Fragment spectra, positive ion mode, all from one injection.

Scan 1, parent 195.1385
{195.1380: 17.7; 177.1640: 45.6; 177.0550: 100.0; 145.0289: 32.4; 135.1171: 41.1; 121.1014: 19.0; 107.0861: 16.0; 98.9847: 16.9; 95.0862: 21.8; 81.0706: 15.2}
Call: The ion is C12H19O2+. Much of the strong signal is not assigned to this ion. It comes off at 16.7 min.

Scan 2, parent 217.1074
{217.1072: 62.1 C10H17O5+ (precursor); 199.0969: 10.5 C10H15O4+ (loss of H2O); 173.0813: 100.0 C8H13O4+ (loss of C2H4O); 155.0706: 87.7 C8H11O3+ (loss of C2H6O2); 129.0551: 13.9 C6H9O3+ (loss of C4H8O2); 111.1175: 12.9 C8H15+; 111.0446: 65.9 C6H7O2+; 101.0604: 10.8 C5H9O2+; 89.0604: 16.8 C4H9O2+; 69.0707: 12.0 C5H9+}
Call: [M+H]+ of C10H16O5; best candidate, uncertain: Lactone G (AA-DEG), O=C1CCCCC(=O)OCCOCCO1. Estimated probability 0.61. It comes off at 16.6 min.
Candidates for C10H16O5 [M+H]+, with the chance of each: Lactone G (AA-DEG), O=C1CCCCC(=O)OCCOCCO1, p=0.61 | something else, p=0.39

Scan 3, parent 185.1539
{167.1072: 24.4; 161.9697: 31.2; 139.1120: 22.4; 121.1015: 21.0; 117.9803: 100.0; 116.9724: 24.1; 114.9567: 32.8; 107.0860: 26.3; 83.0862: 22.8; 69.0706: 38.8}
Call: C11H21O2+; most likely C11H20O2 as [M+H]+. No structure assigned. It comes off at 16.6 min.

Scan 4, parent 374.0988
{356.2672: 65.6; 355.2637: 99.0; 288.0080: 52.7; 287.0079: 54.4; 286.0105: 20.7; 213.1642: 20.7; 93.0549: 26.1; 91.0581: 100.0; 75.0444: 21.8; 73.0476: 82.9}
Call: By mass alone: 93.0549 C3H9O3+, 75.0444 C3H7O2+. It comes off at 16.7 min.

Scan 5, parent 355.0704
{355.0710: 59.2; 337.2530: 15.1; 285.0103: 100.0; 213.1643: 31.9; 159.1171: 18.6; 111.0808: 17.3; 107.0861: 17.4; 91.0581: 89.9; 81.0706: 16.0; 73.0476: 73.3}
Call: Ion formula probably C12H19O10S+. Possibly formed in the source. It comes off at 16.6 min.

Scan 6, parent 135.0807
{135.0809: 33.9 C9H11O+ (precursor); 107.0861: 38.1 C8H11+ (loss of CO); 107.0498: 84.9 C7H7O+ (loss of C2H4); 95.0497: 28.7 C6H7O+ (loss of C3H4); 93.0705: 17.5 C7H9+ (loss of C2H2O); 91.0548: 8.5 C7H7+ (loss of C2H4O); 89.0604: 14.0; 79.0550: 23.1 C6H7+ (loss of C3H4O); 73.0656: 100.0; 59.0501: 17.6 C3H7O+ (loss of C6H4)}
Call: The ion is C9H11O+. Estimated probability 1.00. It comes off at 16.6 min.

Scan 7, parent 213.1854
{213.1854: 45.5 C13H25O2+ (precursor); 177.1643: 46.9 C13H21+ (loss of 2 H2O); 135.1172: 100.0 C10H15+ (loss of C3H10O2); 121.1015: 54.8; 100.9890: 65.0; 98.9848: 41.1; 95.0862: 48.3 C7H11+; 83.0863: 46.0 C6H11+; 81.0706: 46.5 C6H9+; 69.0708: 41.1 C5H9+}
Call: C13H25O2+; most likely C13H24O2 as [M+H]+. No structure assigned. Estimated probability 0.82. It comes off at 16.7 min.

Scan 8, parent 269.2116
{135.1171: 27.7 C10H15+; 109.1016: 37.1 C8H13+; 98.9848: 100.0; 97.1019: 48.9 C7H13+; 95.0861: 61.1 C7H11+; 83.0863: 48.5 C6H11+; 81.0706: 43.6 C6H9+; 81.0342: 49.6 C5H5O+; 69.0707: 51.1 C5H9+; 57.0708: 40.0 C4H9+}
Call: The ion is C16H29O3+. Estimated probability 0.98. It comes off at 16.7 min.

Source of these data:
Source: Mus musculus
MS platform: Q-Exactive
Study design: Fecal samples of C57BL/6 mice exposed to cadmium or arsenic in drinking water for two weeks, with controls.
This injection: medium: drinking water; time: 2 weeks exposure; method: nanoLC Q-Exactive positive DDA; strain: C57BL/6; material: feces
Dataset: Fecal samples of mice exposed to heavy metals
